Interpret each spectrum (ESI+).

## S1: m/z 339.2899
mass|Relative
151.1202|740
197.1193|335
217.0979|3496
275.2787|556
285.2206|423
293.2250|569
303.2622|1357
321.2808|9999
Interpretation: Ion formula C21H39O3+; adduct and structure open. A better scan would help confirm this. Retention time: 923 s.
Assigned peaks: 321.2808: C21H37O2+ (H2O lost)

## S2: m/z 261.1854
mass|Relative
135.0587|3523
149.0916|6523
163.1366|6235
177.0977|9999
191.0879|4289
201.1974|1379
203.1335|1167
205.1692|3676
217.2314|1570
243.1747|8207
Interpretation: Best ion formula, uncertain: C17H25O2+. A better scan would help confirm this. Some main peaks are unassigned, so the spectrum may be mixed. Retention time: 976 s.

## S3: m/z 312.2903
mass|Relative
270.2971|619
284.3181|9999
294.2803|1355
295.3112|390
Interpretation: Ion formula C19H38NO2+; adduct and structure open. A better scan would help confirm this. Some main peaks are unassigned, so the spectrum may be mixed. Retention time: 1012 s.

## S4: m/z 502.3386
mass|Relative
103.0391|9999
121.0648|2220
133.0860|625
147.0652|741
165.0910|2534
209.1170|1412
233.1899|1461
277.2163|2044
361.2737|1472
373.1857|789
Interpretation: Tentatively CC(C)(C)CC(C)(C)c1ccc(OCCOCCOCCOCCOCCOCC(=O)O)cc1 or a related isomer (C26H44O8, [M+NH4]+). Likely class: Benzene and substituted derivatives. Retention time: 985 s.
Assigned peaks: 373.1857: C18H29O8+ (C8H19N lost) | 361.2737: C23H37O3+ (C3H11NO5 lost) | 277.2163: C18H29O2+ | 233.1899: C16H25O+ | 209.1170: C12H17O3+ | 165.0910: C10H13O2+ | 147.0652: C6H11O4+ | 133.0860: C6H13O3+ | 121.0648: C8H9O+ | 103.0391: C4H7O3+
Chance of each structure for C26H44O8 [M+NH4]+: 0.39 CC(C)(C)CC(C)(C)c1ccc(OCCOCCOCCOCCOCCOCC(=O)O)cc1 | 0.05 CCCCCC(C)(C)c1ccc(OCCOCCOCCOCCOCCOCC(=O)O)cc1 | 0.04 CCCCCCCCc1ccc(OCCOCCOCCOCCOCCOCC(=O)O)cc1 | 0.52 none of these

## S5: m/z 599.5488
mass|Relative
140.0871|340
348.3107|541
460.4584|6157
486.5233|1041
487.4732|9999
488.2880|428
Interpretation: Best ion formula, uncertain: C35H67N8+. A better scan would help confirm this. Retention time: 928 s.
Assigned peaks: 487.4732: C31H59N4+ (C4H8N4 lost) | 348.3107: C20H38N5+
Chance of each structure for C35H66N8 [M+H]+: 0.18 CC(C)(C)CC(C)(C)Nc1nc2nc(n1)N(C1CC(C)(C)NC(C)(C)C1)CCCCCCN2C1CC(C)(C)NC(C)(C)C1 | 0.04 Cc1nc(NC2CCCCC2)nc(N(CCCCCCN(C)C2CC(C)(C)NC(C)(C)C2)C2CC(C)(C)NC(C)(C)C2)n1 | 0.78 none of these

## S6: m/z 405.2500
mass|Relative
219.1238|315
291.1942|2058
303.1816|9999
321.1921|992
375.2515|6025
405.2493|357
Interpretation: Candidate ion formulas, none certain: C21H33N4O4+ 0.08. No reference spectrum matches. Retention time: 952 s.

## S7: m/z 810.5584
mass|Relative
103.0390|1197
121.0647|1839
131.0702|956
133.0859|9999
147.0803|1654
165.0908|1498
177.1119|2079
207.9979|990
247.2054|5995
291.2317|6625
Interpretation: Tentatively CCCCCCCCCc1ccc(OCCOCCOCCOCCOCCOCCOCCOCCOCCOCCOCCOCCOCCO)cc1 or a related isomer (C41H76O14, [M+NH4]+). Retention time: 921 s.
Assigned peaks: 291.2317: C19H31O2+ | 247.2054: C17H27O+ | 177.1119: C8H17O4+ | 165.0908: C10H13O2+ | 147.0803: C10H11O+ | 133.0859: C6H13O3+ | 131.0702: C6H11O3+ | 121.0647: C8H9O+ | 103.0390: C4H7O3+
Chance of each structure for C41H76O14 [M+NH4]+: 0.28 CCCCCCCCCc1ccc(OCCOCCOCCOCCOCCOCCOCCOCCOCCOCCOCCOCCOCCO)cc1 | 0.06 CCC(C)CCC(CC)c1ccc(OCCOCCOCCOCCOCCOCCOCCOCCOCCOCCOCCOCCOCCO)cc1 | 0.05 CCCCCCC(C)(C)c1ccc(OCCOCCOCCOCCOCCOCCOCCOCCOCCOCCOCCOCCOCCO)cc1 | 0.04 CCCCCC(C)(CC)c1ccc(OCCOCCOCCOCCOCCOCCOCCOCCOCCOCCOCCOCCOCCO)cc1 | 0.57 none of these

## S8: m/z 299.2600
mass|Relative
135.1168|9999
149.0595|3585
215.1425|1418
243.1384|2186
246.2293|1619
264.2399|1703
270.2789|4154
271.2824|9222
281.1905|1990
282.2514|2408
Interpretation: Best ion formula, uncertain: C18H35O3+. A better scan would help confirm this. Retention time: 971 s.

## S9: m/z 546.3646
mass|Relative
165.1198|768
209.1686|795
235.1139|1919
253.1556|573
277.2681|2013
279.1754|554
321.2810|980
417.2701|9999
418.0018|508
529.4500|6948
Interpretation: Ion formula C28H52NO9+; adduct and structure open. A better scan would help confirm this. Retention time: 961 s.

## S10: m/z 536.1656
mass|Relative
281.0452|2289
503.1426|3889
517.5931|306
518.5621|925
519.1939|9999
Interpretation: Likely siloxane background ion. A better scan would help confirm this. Retention time: 949 s.

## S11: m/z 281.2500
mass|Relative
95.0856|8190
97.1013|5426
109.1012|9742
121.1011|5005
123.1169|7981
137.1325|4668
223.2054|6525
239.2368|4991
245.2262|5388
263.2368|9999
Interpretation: No confident formula. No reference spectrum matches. Retention time: 907 s.

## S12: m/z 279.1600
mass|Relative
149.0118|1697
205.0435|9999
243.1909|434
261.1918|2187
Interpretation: Best ion formula, uncertain: C16H23O4+. A better scan would help confirm this. Some main peaks are unassigned, so the spectrum may be mixed. Retention time: 915 s.

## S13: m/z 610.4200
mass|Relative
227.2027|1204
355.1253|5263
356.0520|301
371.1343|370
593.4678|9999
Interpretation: Likely siloxane background ion. A better scan would help confirm this. Retention time: 911 s.

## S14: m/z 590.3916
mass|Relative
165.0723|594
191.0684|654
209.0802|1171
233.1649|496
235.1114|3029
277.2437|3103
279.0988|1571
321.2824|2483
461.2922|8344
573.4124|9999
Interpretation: Ion formula C30H56NO10+; adduct and structure open. A better scan would help confirm this. Some main peaks are unassigned, so the spectrum may be mixed. Retention time: 937 s.

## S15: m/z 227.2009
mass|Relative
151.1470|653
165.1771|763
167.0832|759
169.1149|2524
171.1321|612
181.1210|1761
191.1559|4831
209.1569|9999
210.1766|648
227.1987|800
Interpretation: Best ion formula, uncertain: C14H27O2+. This spectrum alone may not be enough to confirm it. Some main peaks are unassigned, so the spectrum may be mixed. Retention time: 995 s.

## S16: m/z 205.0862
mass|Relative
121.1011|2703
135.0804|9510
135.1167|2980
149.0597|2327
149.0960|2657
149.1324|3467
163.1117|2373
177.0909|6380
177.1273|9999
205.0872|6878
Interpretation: Best ion formula, uncertain: C12H13O3+. Retention time: 1021 s.
Assigned peaks: 205.0872: precursor | 177.0909: C11H13O2+ (CO lost) | 149.0960: C10H13O+ (C2O2 lost) | 149.0597: C9H9O2+ (C3H4O lost) | 135.0804: C9H11O+ (C3H2O2 lost) | 121.1011: C9H13+ (C3O3 lost)
Chance of each structure for C12H14O4 [M+H-H2O]+: 0.17 4-(4-ethoxyphenyl)-4-oxobutanoic acid, CCOc1ccc(C(=O)CCC(=O)O)cc1 | 0.83 none of these

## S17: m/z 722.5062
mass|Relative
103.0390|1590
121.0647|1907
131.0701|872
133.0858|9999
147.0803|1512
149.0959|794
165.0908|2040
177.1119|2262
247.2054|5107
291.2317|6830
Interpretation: Tentatively CCCCCCCCCc1ccc(OCCOCCOCCOCCOCCOCCOCCOCCOCCOCCOCCO)cc1 or a related isomer (C37H68O12, [M+NH4]+). Likely class: Phenol ethers. Retention time: 952 s.
Assigned peaks: 291.2317: C19H31O2+ | 247.2054: C17H27O+ | 177.1119: C8H17O4+ | 165.0908: C10H13O2+ | 149.0959: C10H13O+ | 147.0803: C10H11O+ | 133.0858: C6H13O3+ | 131.0701: C6H11O3+ | 121.0647: C8H9O+ | 103.0390: C4H7O3+
Chance of each structure for C37H68O12 [M+NH4]+: 0.28 CCCCCCCCCc1ccc(OCCOCCOCCOCCOCCOCCOCCOCCOCCOCCOCCO)cc1 | 0.05 CCCCCCC(C)(C)c1ccc(OCCOCCOCCOCCOCCOCCOCCOCCOCCOCCOCCO)cc1 | 0.05 CCC(C)CCC(CC)c1ccc(OCCOCCOCCOCCOCCOCCOCCOCCOCCOCCOCCO)cc1 | 0.04 CCCCCC(C)(CC)c1ccc(OCCOCCOCCOCCOCCOCCOCCOCCOCCOCCOCCO)cc1 | 0.58 none of these

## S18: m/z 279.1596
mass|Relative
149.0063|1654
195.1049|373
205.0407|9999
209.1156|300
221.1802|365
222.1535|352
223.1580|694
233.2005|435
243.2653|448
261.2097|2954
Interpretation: Ion formula C16H23O4+; adduct and structure open. A better scan would help confirm this. Some main peaks are unassigned, so the spectrum may be mixed. Retention time: 977 s.

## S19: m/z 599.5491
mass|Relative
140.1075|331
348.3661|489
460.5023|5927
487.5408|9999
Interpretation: Ion formula C35H67N8+; adduct and structure open. A better scan would help confirm this. Retention time: 993 s.

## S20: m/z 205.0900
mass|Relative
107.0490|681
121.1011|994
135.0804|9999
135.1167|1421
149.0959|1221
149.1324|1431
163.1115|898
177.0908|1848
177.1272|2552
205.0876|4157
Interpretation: Best ion formula, uncertain: C9H17O3S+. This spectrum alone may not be enough to confirm it. Retention time: 941 s.
Assigned peaks: 205.0876: precursor | 135.0804: C9H11O+ (H6O2S lost) | 121.1011: C9H13+ (H4O3S lost) | 107.0490: C7H7O+ (C2H10O2S lost)

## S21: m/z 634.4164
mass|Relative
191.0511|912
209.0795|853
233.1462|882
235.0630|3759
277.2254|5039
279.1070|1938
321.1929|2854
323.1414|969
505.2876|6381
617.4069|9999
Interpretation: Ion formula C32H60NO11+; adduct and structure open. A better scan would help confirm this. Retention time: 921 s.
Assigned peaks: 505.2876: C24H43NO10+• | 323.1414: C24H19O+ | 279.1070: C11H19O8+ | 235.0630: C15H9NO2+• | 209.0795: C11H13O4+

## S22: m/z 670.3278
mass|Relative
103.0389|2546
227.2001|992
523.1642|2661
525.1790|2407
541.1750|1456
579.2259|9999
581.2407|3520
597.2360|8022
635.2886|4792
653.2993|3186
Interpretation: Mass differences fit NH3 to 653.2993, H2O + NH3 to 635.2886. Small ions: 103.0389 C4H7O3+. No confident formula. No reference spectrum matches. Retention time: 979 s.

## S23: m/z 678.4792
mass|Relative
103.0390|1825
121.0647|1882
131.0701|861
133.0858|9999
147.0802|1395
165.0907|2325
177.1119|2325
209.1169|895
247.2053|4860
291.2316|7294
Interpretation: Tentatively CCCCCCCCCc1ccc(OCCOCCOCCOCCOCCOCCOCCOCCOCCOCCO)cc1 or a related isomer (C35H64O11, [M+NH4]+). Likely class: Phenol ethers. Retention time: 959 s.
Assigned peaks: 291.2316: C19H31O2+ | 247.2053: C17H27O+ | 209.1169: C12H17O3+ | 177.1119: C8H17O4+ | 165.0907: C10H13O2+ | 147.0802: C10H11O+ | 133.0858: C6H13O3+ | 131.0701: C6H11O3+ | 121.0647: C8H9O+ | 103.0390: C4H7O3+
Chance of each structure for C35H64O11 [M+NH4]+: 0.22 CCCCCCCCCc1ccc(OCCOCCOCCOCCOCCOCCOCCOCCOCCOCCO)cc1 | 0.06 CC(C)CC(C)CC(C)c1ccc(OCCOCCOCCOCCOCCOCCOCCOCCOCCOCCO)cc1 | 0.06 CCC(C)CCC(CC)c1ccc(OCCOCCOCCOCCOCCOCCOCCOCCOCCOCCO)cc1 | 0.04 CCCCCCC(C)(C)c1ccc(OCCOCCOCCOCCOCCOCCOCCOCCOCCOCCO)cc1 | 0.03 CC(C)CCCCCCc1ccc(OCCOCCOCCOCCOCCOCCOCCOCCOCCOCCO)cc1 | 0.59 none of these

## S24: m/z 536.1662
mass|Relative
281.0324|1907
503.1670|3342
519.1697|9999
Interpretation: Likely siloxane background ion. A better scan would help confirm this. Retention time: 1011 s.

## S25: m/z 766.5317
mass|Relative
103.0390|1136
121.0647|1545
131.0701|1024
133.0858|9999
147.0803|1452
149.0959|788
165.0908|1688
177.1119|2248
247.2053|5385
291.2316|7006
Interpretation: Tentatively CCCCCCCCCc1ccc(OCCOCCOCCOCCOCCOCCOCCOCCOCCOCCOCCOCCO)cc1 or a related isomer (C39H72O13, [M+NH4]+). Likely class: Phenol ethers. Retention time: 934 s.
Assigned peaks: 291.2316: C19H31O2+ | 247.2053: C17H27O+ | 177.1119: C8H17O4+ | 165.0908: C10H13O2+ | 149.0959: C10H13O+ | 147.0803: C10H11O+ | 133.0858: C6H13O3+ | 131.0701: C6H11O3+ | 121.0647: C8H9O+ | 103.0390: C4H7O3+
Chance of each structure for C39H72O13 [M+NH4]+: 0.25 CCCCCCCCCc1ccc(OCCOCCOCCOCCOCCOCCOCCOCCOCCOCCOCCOCCO)cc1 | 0.04 CCC(C)CCC(CC)c1ccc(OCCOCCOCCOCCOCCOCCOCCOCCOCCOCCOCCOCCO)cc1 | 0.03 CCCCCCC(C)(C)c1ccc(OCCOCCOCCOCCOCCOCCOCCOCCOCCOCCOCCOCCO)cc1 | 0.68 none of these

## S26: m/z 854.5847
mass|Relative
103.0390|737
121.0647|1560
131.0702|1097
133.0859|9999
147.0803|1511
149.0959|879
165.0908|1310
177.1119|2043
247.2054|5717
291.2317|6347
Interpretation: Tentatively CCCCCCCCCc1ccc(OCCOCCOCCOCCOCCOCCOCCOCCOCCOCCOCCOCCOCCOCCO)cc1 or a related isomer (C43H80O15, [M+NH4]+). Likely class: Phenol ethers. Retention time: 905 s.
Assigned peaks: 291.2317: C19H31O2+ | 247.2054: C17H27O+ | 177.1119: C8H17O4+ | 165.0908: C10H13O2+ | 149.0959: C10H13O+ | 147.0803: C10H11O+ | 133.0859: C6H13O3+ | 131.0702: C6H11O3+ | 121.0647: C8H9O+ | 103.0390: C4H7O3+
Chance of each structure for C43H80O15 [M+NH4]+: 0.15 CCCCCCCCCc1ccc(OCCOCCOCCOCCOCCOCCOCCOCCOCCOCCOCCOCCOCCOCCO)cc1 | 0.04 CCC(C)CCC(CC)c1ccc(OCCOCCOCCOCCOCCOCCOCCOCCOCCOCCOCCOCCOCCOCCO)cc1 | 0.03 CCCCCCC(C)(C)c1ccc(OCCOCCOCCOCCOCCOCCOCCOCCOCCOCCOCCOCCOCCOCCO)cc1 | 0.78 none of these

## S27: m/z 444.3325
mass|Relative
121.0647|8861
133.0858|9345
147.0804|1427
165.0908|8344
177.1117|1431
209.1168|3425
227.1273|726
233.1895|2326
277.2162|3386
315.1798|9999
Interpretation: Tentatively CC(C)(C)CC(C)(C)c1ccc(OCCOCCOCCOCCOCCO)cc1 (C24H42O6, [M+NH4]+). Likely class: Benzene and substituted derivatives. Retention time: 926 s.
Assigned peaks: 315.1798: C16H27O6+ (C8H19N lost) | 233.1895: C16H25O+ | 227.1273: C12H19O4+ | 209.1168: C12H17O3+ | 165.0908: C10H13O2+ | 147.0804: C10H11O+ | 121.0647: C8H9O+
Chance of each structure for C24H42O6 [M+NH4]+: 0.58 CC(C)(C)CC(C)(C)c1ccc(OCCOCCOCCOCCOCCO)cc1 | 0.04 CCCCCC(C)(C)c1ccc(OCCOCCOCCOCCOCCO)cc1 | 0.38 none of these

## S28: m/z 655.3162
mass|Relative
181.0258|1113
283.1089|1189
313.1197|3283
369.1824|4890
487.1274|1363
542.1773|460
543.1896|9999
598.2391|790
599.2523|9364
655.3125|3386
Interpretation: Mass differences fit C4H8 to 599.2523. Candidate ion formulas, none certain: C40H44N2NaO5+ 0.25. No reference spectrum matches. Retention time: 965 s.

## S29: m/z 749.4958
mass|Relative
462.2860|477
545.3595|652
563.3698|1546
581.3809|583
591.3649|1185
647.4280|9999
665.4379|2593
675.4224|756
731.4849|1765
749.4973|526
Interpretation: Mass differences fit H2O to 731.4849. Candidate ion formulas, none certain: C46H69O8+ 0.70; C41H69N2O10+ 0.24. Top candidate: [M+H]+ of C46H68O8. Under C46H69O8+: fragment formulas: 731.4849 C46H67O7+, 675.4224 C42H59O7+, 665.4379 C41H61O7+, 647.4280 C41H59O6+, 591.3649 C37H51O6+, 581.3809 C36H53O6+, 563.3698 C36H51O5+, 545.3595 C36H49O4+. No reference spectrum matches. Retention time: 946 s.

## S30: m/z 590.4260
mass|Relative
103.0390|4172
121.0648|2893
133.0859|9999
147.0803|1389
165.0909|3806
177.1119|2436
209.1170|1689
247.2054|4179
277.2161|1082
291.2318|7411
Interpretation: Tentatively CCCCCCCCCc1ccc(OCCOCCOCCOCCOCCOCCOCCOCCO)cc1 or a related isomer (C31H56O9, [M+NH4]+). Retention time: 999 s.
Assigned peaks: 291.2318: C19H31O2+ | 277.2161: C18H29O2+ | 247.2054: C17H27O+ | 209.1170: C12H17O3+ | 165.0909: C10H13O2+ | 147.0803: C10H11O+ | 121.0648: C8H9O+ | 103.0390: C4H7O3+
Chance of each structure for C31H56O9 [M+NH4]+: 0.17 CCCCCCCCCc1ccc(OCCOCCOCCOCCOCCOCCOCCOCCO)cc1 | 0.11 CCCCCCC(C)(C)c1ccc(OCCOCCOCCOCCOCCOCCOCCOCCO)cc1 | 0.72 none of these

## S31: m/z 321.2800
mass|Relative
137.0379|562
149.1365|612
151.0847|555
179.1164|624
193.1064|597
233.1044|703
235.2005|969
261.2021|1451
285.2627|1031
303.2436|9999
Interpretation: Best ion formula, uncertain: C21H37O2+. A better scan would help confirm this. Some main peaks are unassigned, so the spectrum may be mixed. Retention time: 924 s.

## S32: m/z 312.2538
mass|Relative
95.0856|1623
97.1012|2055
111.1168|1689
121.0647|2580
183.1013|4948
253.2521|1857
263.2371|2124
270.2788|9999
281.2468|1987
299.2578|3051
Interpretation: Best ion formula, uncertain: C18H34NO3+. A better scan would help confirm this. Retention time: 916 s.
Assigned peaks: 253.2521: C17H33O+ (CHNO2 lost) | 183.1013: C10H15O3+ (C8H19N lost) | 121.0647: C8H9O+ (C10H25NO2 lost) | 111.1168: C8H15+ | 97.1012: C7H13+ | 95.0856: C7H11+
Chance of each structure for C18H30O3 [M+NH4]+: 0.11 OPC-8, CCC=CCC1C(=O)CCC1CCCCCCCC(=O)O | 0.89 none of these

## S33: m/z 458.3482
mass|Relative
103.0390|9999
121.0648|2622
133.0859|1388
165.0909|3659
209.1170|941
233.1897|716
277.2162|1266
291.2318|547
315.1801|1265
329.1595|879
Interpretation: Tentatively CCCCCCC(C)(C)c1ccc(OCCOCCOCCOCCOCCO)cc1 or a related isomer (C25H44O6, [M+NH4]+). Likely class: Benzene and substituted derivatives. Retention time: 1019 s.
Assigned peaks: 315.1801: C16H27O6+ (C9H21N lost) | 233.1897: C16H25O+ | 209.1170: C12H17O3+ | 165.0909: C10H13O2+ | 121.0648: C8H9O+ | 103.0390: C4H7O3+
Chance of each structure for C25H44O6 [M+NH4]+: 0.26 CCCCCCC(C)(C)c1ccc(OCCOCCOCCOCCOCCO)cc1 | 0.16 CCCCCCCCCc1ccc(OCCOCCOCCOCCOCCO)cc1 | 0.58 none of these

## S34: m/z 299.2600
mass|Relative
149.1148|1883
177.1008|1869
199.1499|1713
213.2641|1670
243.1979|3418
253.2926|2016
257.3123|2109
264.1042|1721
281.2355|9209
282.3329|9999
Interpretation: Best ion formula, uncertain: C18H35O3+. A better scan would help confirm this. Retention time: 910 s.

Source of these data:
Sample origin: Homo sapiens
Instrument: LTQ Orbitrap Velos
Study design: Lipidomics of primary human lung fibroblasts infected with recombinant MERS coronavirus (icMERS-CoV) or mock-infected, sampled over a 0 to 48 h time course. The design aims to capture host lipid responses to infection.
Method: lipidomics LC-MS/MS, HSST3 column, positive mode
Material: primary lung fibroblasts
Time: 48 h
Treatment: mock infection (control)
Title: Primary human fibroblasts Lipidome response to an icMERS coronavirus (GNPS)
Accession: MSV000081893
